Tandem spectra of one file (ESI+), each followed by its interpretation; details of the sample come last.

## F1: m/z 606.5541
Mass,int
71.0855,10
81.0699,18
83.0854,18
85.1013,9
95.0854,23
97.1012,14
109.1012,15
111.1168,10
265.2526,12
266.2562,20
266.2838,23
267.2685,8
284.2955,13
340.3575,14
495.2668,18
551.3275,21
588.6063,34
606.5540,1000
Composition C39H73O4+; not identified further. The selected precursor is its M+1 isotope peak. Confidence 0.98. It comes off at 9.1 min. Collision energy 23.

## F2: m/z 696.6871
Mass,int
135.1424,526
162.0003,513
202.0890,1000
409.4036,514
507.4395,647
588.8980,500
Composition C44H90NO4+; not identified further. A better scan would help confirm this. Some main peaks are unassigned, so the spectrum may be mixed. It comes off at 9.3 min. Collision energy 23.

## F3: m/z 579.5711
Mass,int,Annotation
71.0854,401,C5H11+
85.1010,409,C6H13+
208.2185,89,
300.0621,77,
382.8270,77,
579.5726,1000,precursor
Ion formula probably C38H75O3+. It comes off at 9.7 min. Collision energy 23.

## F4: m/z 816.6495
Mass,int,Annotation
184.0731,1000,C5H15NO4P+
185.0769,80,
816.6431,65,precursor
Tentatively the lipid PC 38:1 (C46H90NO8P, [M+H]+). Confidence 0.60. The spectrum may be mixed. It comes off at 8.6 min. Collision energy 23.

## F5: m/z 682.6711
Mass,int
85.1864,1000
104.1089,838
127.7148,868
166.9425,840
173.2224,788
Composition C43H88NO4+; not identified further. A better scan would help confirm this. Some main peaks are unassigned, so the spectrum may be mixed. It comes off at 9.1 min. Collision energy 23.

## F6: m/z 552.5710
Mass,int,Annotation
69.0924,19,
93.9922,20,
108.0489,21,
213.0002,21,
278.1328,22,
286.3098,74,C18H40NO+
314.3415,223,C20H44NO+
469.7158,25,
496.2688,43,
552.5703,1000,precursor
Ion formula probably C36H74NO2+. Confidence 0.52. It comes off at 9.0 min. Collision energy 23.

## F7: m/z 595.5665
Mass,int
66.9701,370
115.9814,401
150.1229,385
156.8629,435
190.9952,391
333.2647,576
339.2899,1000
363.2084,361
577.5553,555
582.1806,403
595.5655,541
Ion formula probably C38H75O4+. Some main peaks are unassigned, so the spectrum may be mixed. It comes off at 9.3 min. Collision energy 23.

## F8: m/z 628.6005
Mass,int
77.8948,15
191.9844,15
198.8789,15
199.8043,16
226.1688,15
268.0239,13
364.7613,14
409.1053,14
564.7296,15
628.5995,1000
Reads as inorganic or metal-containing ion. Confidence 0.65. It comes off at 9.7 min. Collision energy 23.

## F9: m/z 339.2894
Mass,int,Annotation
55.0543,14,C4H7+
67.0541,16,C5H7+
69.0698,25,C5H9+
81.0699,30,C6H9+
83.0855,27,C6H11+
95.0856,26,C7H11+
97.1009,20,C7H13+
121.1011,16,C9H13+
135.1168,23,C10H15+
149.1325,26,C11H17+
151.1484,15,C11H19+
163.1480,18,C12H19+
227.0331,13,
247.2421,23,C18H31+ loss of C3H8O3
265.2531,21,C18H33O+ loss of C3H6O2
304.3095,19,
322.3178,27,
339.2894,1000,precursor
Tentatively the lipid MG 18:1 (C21H40O4, [M+H-H2O]+). Confidence 0.55. It comes off at 8.8 min. Collision energy 23.

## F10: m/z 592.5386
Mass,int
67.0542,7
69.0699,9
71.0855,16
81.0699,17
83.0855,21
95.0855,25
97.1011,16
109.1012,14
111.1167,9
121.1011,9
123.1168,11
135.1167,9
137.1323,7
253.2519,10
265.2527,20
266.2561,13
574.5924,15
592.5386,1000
Ion formula probably C38H71O4+. It comes off at 8.8 min. Collision energy 23.

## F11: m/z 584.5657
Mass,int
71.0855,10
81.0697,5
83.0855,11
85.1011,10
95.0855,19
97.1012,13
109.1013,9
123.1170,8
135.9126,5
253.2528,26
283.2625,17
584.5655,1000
No annotation. It comes off at 8.9 min. Collision energy 23.

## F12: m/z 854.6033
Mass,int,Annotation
102.1279,30,
165.0675,21,
184.0732,1000,
207.9985,38,
246.1016,20,
325.2743,79,C20H37O3+
339.2892,468,C21H39O3+
353.3060,22,
378.2774,123,
434.2079,25,
480.3097,46,
530.2829,42,
544.3023,75,
575.5381,35,
613.5325,21,
767.4532,21,
836.6926,43,
Tentatively the lipid PC 38:1 (C46H90NO8P, [M+K]+). This ion alone may not settle the call. Confidence 0.69. It comes off at 8.7 min. Collision energy 23.

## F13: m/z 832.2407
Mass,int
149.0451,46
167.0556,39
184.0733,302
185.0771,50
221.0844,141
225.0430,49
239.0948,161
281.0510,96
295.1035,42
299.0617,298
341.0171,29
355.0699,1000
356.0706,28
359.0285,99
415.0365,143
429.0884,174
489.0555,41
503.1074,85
Reads as siloxane background ion. Confidence 0.95. It comes off at 8.9 min. Collision energy 23.

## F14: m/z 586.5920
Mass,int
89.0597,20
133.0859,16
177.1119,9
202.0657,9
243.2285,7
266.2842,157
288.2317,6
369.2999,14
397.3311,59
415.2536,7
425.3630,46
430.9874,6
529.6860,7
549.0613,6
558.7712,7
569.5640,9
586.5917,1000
No confident match or formula. The spectrum may be mixed. It comes off at 9.5 min. Collision energy 23.

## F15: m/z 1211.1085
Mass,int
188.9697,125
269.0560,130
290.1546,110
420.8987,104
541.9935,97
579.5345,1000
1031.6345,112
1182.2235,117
Ion formula probably C74H148NO10+. This ion alone may not settle the call. Some main peaks are unassigned, so the spectrum may be mixed. It comes off at 9.0 min. Collision energy 23.

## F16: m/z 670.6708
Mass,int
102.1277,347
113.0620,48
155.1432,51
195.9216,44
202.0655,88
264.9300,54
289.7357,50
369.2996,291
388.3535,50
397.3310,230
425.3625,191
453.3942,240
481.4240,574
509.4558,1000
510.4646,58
No confident match or formula. The spectrum may be mixed. It comes off at 9.1 min. Collision energy 23.

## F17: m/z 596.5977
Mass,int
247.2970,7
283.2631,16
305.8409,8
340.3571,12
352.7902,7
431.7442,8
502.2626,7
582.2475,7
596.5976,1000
Ion formula probably C38H78NO3+. It comes off at 9.3 min. Collision energy 23.

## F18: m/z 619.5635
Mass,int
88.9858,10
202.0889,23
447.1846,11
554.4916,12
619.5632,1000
Ion formula probably C38H76NaO4+. This ion alone may not settle the call. The spectrum may be mixed. It comes off at 9.6 min. Collision energy 23.

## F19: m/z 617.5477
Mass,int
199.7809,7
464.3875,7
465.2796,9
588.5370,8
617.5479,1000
Ion formula probably C38H74NaO4+. This ion alone may not settle the call. It comes off at 9.2 min. Collision energy 23.

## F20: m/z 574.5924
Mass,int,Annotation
254.2841,152,C17H36N+
413.6828,5,
557.5674,21,
574.5918,1000,precursor
Ion formula probably C39H76NO+. Confidence 0.88. It comes off at 9.6 min. Collision energy 23.

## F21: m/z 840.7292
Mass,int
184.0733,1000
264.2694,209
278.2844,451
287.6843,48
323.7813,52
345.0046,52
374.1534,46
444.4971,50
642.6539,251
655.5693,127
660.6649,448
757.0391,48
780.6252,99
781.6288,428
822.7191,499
Neutral losses: H2O to 822.7191, C6H12O6 to 660.6649. It comes off at 9.1 min. Collision energy 23.

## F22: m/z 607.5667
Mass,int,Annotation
67.0542,5,C5H7+
71.0855,22,C5H11+
81.0699,15,C6H9+
83.0855,16,C6H11+
85.1012,16,C6H13+
95.0855,26,C7H11+
97.1011,19,C7H13+
109.1011,17,C8H13+
111.1168,10,C8H15+
123.1168,14,C9H15+
137.1325,9,C10H17+
249.2576,6,C18H33+
267.2682,38,C18H35O+
495.2659,6,
551.3300,6,
607.5649,1000,precursor
Ion formula probably C39H75O4+. It comes off at 9.4 min. Collision energy 23.

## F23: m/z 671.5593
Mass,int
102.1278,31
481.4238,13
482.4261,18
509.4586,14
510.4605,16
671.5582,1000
Ion formula probably C41H76NaO5+. This ion alone may not settle the call. The spectrum may be mixed. It comes off at 9.2 min. Collision energy 23.

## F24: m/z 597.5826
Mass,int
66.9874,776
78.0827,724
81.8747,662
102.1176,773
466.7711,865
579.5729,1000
Reads as inorganic or metal-containing ion. Confidence 0.65. It comes off at 9.6 min. Collision energy 23.

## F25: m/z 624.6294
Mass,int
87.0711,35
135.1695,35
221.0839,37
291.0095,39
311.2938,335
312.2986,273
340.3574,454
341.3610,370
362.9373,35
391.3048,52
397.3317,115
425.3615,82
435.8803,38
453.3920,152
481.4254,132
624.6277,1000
Composition C40H82NO3+; not identified further. A better scan would help confirm this. It comes off at 8.9 min. Collision energy 23.

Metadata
Organism or sample type: Homo sapiens
Mass spectrometer: Thermo Orbitrap Exploris 240
Preparation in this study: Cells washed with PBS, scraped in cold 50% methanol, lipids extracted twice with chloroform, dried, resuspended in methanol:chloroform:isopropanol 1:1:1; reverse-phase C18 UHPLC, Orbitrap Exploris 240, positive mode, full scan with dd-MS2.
Material: cultured fibroblast cells
Time: 72 hours post infection
Treatment: HCMV infection (TB40/E-GFP)
Strain: HFF-hTERT fibroblasts
Dataset: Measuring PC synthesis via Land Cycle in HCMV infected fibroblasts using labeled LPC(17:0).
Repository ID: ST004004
